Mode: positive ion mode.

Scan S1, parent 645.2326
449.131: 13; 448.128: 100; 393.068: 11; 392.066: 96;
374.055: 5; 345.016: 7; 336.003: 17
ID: Tentative composition C33H39O13+. The selected precursor is its M+2 isotope peak. Retention 5.1 min.

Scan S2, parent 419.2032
402.196: 15; 401.193: 100 <C21H30NaO6+>; 400.238: 13; 383.183: 16;
382.228: 7; 373.198: 7 <C20H30NaO5+>; 372.243: 13; 363.112: 21;
362.104: 16; 357.202: 6 <C20H30NaO4+>; 245.151: 6 <C14H22NaO2+>; 212.118: 6;
211.115: 7; 210.113: 7; 190.060: 7; 189.059: 8;
188.055: 10; 159.117: 4 <C12H15+>; 152.034: 7; 102.055: 7;
84.044: 8; 81.070: 5 <C6H9+>
ID: C21H32NaO7+; most likely C21H32O7 as [M+Na]+. No structure assigned. Retention 5.1 min.

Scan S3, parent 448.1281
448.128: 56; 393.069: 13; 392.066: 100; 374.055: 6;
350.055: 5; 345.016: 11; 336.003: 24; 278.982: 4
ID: Reads as metal adduct ion. Retention 5.1 min.

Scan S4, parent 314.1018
314.102: 56 <precursor>; 296.229: 4; 295.226: 18; 277.216: 11;
177.054: 11 <C10H9O3+>; 169.122: 4; 164.034: 22 <C8H6NO3+>; 159.044: 11 <C10H7O2+>;
147.027: 4; 146.023: 100; 141.127: 9; 133.065: 30 <C9H9O+>;
99.080: 8; 71.085: 7
ID: C17H16NO5+; most likely C17H15NO5 as [M+H]+. No structure assigned. This scan alone may not settle the call. Retention 5.2 min.

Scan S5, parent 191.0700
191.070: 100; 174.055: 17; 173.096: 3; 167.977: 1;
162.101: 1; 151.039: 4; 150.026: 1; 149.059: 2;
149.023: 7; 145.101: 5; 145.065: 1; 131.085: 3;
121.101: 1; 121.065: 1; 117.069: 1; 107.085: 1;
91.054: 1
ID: Tentative composition C11H11O3+. This scan alone may not settle the call. Retention 5.2 min.

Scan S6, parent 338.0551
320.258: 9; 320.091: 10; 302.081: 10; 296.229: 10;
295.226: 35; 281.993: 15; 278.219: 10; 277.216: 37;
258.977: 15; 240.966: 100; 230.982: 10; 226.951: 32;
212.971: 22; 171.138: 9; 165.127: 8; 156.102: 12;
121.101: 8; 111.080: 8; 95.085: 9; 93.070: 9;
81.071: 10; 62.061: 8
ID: Reads as inorganic or metal-containing ion. This scan alone may not settle the call. Retention 5.2 min.

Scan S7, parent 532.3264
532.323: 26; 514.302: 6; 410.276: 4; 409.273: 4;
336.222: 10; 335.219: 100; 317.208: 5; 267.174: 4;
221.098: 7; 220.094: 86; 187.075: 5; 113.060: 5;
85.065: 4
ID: Ion formula C30H46NO7+; adduct and structure open. This scan alone may not settle the call. Retention 5.2 min.

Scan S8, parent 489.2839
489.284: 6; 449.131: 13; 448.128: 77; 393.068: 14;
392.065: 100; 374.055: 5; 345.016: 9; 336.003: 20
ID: Ion formula C28H41O7+; adduct and structure open. This scan alone may not settle the call. Much of the strong signal is not assigned to this ion. Retention 5.2 min.

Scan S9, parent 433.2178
433.218: 58 <precursor>; 414.309: 5; 402.196: 15; 401.192: 100 <C21H30NaO6+>;
392.065: 18; 378.050: 12; 336.003: 5; 315.194: 5 <C20H27O3+>;
161.135: 5; 156.079: 6; 110.073: 7
ID: Tentative composition C22H34NaO7+. This scan alone may not settle the call. Retention 5.2 min.

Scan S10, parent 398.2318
398.231: 98 <precursor>; 380.221: 29 <C24H30NO3+>; 354.205: 28 <C22H28NO3+>; 237.163: 39 <C18H21+>;
229.194: 100 <C17H25+>; 227.179: 28 <C17H23+>; 225.163: 37 <C17H21+>; 201.163: 24 <C15H21+>;
199.148: 22 <C15H19+>; 190.086: 68 <C11H12NO2+>; 188.055: 98; 173.132: 49 <C13H17+>;
170.044: 57 <C7H8NO4+>; 159.116: 35 <C12H15+>; 156.065: 22 <C7H10NO3+>; 152.034: 72 <C7H6NO3+>;
138.055: 27 <C7H8NO2+>; 119.085: 21 <C9H11+>; 105.070: 23 <C8H9+>; 102.055: 45 <C4H8NO2+>;
84.044: 41 <C4H6NO+>; 81.070: 23 <C6H9+>
ID: C24H32NO4+; most likely C24H31NO4 as [M+H]+. No structure assigned. Class: Pyrrolines. Retention 5.3 min.
Possible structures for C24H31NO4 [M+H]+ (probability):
  15% Altercrasin E, CC=CC1C=C2C=CC3CC(C)CCC3C2(C)C(=O)C12C(=O)NC(C(C)O)C2=O
  10% CC=CC=CC1C=CC2CC(C)C=CC2C1(C)C(O)=C1C(=O)NC(C(C)O)C1=O (in silico)
  75% other

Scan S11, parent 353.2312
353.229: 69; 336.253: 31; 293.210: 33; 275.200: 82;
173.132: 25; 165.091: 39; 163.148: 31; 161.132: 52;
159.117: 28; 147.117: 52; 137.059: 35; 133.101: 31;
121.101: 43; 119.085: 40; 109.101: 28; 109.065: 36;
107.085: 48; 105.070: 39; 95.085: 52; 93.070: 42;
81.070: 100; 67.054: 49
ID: Losses from the precursor: C2H4O2 to 293.210. Low-mass fragments fit 173.132 C13H17+, 163.148 C12H19+, 161.132 C12H17+, 159.117 C12H15+, 147.117 C11H15+, 137.059 C8H9O2+, 133.101 C10H13+, 119.085 C9H11+, 109.101 C8H13+, 109.065 C7H9O+, 107.085 C8H11+, 105.070 C8H9+, 95.085 C7H11+, 93.070 C7H9+, 81.070 C6H9+, 67.054 C5H7+. No confident formula. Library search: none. Retention 5.3 min.

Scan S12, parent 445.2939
445.294: 69 <precursor>; 428.287: 18; 427.283: 100 <C27H39O4+>; 427.058: 18;
426.271: 11; 410.276: 16; 409.272: 88 <C27H37O3+>; 408.260: 12;
391.262: 19 <C27H35O2+>; 390.070: 49; 334.008: 12; 331.226: 12 <C21H31O3+>;
313.215: 20 <C21H29O2+>; 285.185: 14 <C19H25O2+>; 267.174: 22 <C19H23O+>; 229.158: 9 <C16H21O+>;
179.106: 13 <C11H15O2+>; 123.080: 11 <C8H11O+>; 121.066: 16; 113.061: 9;
95.087: 9; 85.066: 10
ID: C27H41O5+; most likely C27H40O5 as [M+H]+. No structure assigned. Retention 5.3 min.

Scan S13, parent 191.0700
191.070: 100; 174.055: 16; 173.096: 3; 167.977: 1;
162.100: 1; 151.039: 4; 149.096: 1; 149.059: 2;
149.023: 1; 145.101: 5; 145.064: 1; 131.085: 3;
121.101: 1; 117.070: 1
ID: Reads as calcium adduct ion (CaC5H15N2O3+). Retention 5.3 min.

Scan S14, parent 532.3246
532.324: 45 <precursor>; 336.222: 10; 335.218: 100 <C18H32NaO4+>; 317.208: 6 <C18H30NaO3+>;
221.097: 5; 220.094: 98 <C10H15NNaO3+>; 209.114: 5 <C10H18NaO3+>; 195.099: 4 <C9H16NaO3+>
ID: Tentative composition C28H47NNaO7+. This scan alone may not settle the call. Retention 5.3 min.

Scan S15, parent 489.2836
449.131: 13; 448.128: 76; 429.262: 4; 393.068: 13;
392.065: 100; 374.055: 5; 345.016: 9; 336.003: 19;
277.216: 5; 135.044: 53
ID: Tentative composition C28H41O7+. This scan alone may not settle the call. Much of the strong signal is not assigned to this ion. Retention 5.4 min.

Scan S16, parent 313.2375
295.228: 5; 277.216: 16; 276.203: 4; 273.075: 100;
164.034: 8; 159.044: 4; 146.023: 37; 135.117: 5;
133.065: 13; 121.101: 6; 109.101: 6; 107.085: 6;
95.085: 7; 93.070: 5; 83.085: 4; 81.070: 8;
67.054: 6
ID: Ion formula C18H33O4+; adduct and structure open. Much of the strong signal is not assigned to this ion. Retention 5.4 min.

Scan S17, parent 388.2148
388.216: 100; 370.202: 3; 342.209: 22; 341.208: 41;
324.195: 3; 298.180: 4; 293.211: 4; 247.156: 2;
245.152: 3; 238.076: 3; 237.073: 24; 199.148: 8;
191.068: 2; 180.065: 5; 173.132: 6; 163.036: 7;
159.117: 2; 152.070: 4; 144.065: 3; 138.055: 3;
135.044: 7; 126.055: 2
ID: Losses from the precursor: CH2O2 to 342.209. Low-mass fragments fit 173.132 C13H17+, 159.117 C12H15+, 152.070 C8H10NO2+, 144.065 C6H10NO3+, 138.055 C7H8NO2+, 126.055 C6H8NO2+. No confident formula. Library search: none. Retention 5.5 min.

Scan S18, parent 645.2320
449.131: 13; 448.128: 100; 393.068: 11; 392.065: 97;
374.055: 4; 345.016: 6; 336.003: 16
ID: Tentative composition C33H39O13+. The selected precursor is its M+2 isotope peak. Retention 5.5 min.

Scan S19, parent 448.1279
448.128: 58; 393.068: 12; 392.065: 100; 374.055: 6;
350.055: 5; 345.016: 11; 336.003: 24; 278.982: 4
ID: Reads as metal adduct ion. Retention 5.5 min.

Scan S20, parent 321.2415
321.241: 15 <precursor>; 304.234: 12; 303.231: 100 <C20H31O2+>; 285.220: 5 <C20H29O+>;
275.236: 15 <C19H31O+>; 191.143: 7 <C13H19O+>; 179.143: 4 <C12H19O+>; 107.085: 10 <C8H11+>
ID: Tentatively 12,15-Epoxy-13,14-dimethyloctadeca-12,14,16-trienoic acid, CC=Cc1oc(CCCCCCCCCCC(=O)O)c(C)c1C or a related isomer (C20H32O3, [M+H]+). Retention 5.5 min.
Possible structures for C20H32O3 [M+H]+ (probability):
  56% 12,15-Epoxy-13,14-dimethyloctadeca-12,14,16-trienoic acid, CC=Cc1oc(CCCCCCCCCCC(=O)O)c(C)c1C
  6% 6-Oxocativic acid, CC1=CC(=O)C2C(C)(C)CCCC2(C)C1CCC(C)CC(=O)O
  38% other

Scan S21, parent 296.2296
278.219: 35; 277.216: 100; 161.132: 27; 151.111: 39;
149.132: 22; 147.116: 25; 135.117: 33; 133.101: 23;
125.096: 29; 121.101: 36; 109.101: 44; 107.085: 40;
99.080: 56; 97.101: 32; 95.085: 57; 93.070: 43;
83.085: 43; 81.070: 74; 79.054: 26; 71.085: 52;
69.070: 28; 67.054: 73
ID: C18H31O3+; most likely C18H30O3 as [M+H]+. No structure assigned. The selected precursor is its M+1 isotope peak. Retention 5.6 min.

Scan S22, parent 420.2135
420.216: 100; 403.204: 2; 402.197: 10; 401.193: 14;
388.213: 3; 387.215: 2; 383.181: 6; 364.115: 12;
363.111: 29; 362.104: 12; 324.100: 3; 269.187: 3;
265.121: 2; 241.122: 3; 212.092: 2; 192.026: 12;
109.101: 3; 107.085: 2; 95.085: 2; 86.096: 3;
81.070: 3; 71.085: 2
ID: Tentative composition C24H31NNaO4+. Retention 5.6 min.

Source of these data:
Species: Alternaria
Instrument: Q Exactive
This injection: material: fungal culture extract; time: 3 weeks; extract: ethyl acetate; method: C18 reverse phase, positive ESI, Q Exactive
Dataset: Chemical and Genetic Fungal Diversity
Keywords: LCMS, ALTERNARIA
MassIVE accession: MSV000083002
